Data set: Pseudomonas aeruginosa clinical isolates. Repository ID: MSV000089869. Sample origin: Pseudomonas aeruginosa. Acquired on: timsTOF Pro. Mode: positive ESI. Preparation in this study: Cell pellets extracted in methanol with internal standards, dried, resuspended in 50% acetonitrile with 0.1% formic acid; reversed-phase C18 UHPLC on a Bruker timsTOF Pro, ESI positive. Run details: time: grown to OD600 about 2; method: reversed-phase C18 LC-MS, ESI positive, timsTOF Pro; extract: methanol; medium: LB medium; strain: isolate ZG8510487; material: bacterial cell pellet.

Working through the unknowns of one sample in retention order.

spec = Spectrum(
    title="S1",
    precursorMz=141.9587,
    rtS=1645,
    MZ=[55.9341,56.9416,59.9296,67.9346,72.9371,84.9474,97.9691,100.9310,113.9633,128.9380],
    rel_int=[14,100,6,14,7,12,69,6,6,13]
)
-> Reads as inorganic or metal-containing ion.

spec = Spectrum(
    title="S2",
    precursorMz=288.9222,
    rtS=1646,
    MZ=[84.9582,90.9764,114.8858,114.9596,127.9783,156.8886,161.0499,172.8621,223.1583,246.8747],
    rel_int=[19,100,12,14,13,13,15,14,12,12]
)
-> Reads as inorganic or metal-containing ion.

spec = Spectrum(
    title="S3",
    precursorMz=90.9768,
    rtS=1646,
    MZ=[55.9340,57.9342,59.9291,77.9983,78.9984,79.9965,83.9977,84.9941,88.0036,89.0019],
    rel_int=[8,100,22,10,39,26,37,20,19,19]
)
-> Reads as inorganic or metal-containing ion. A better scan would help confirm this.
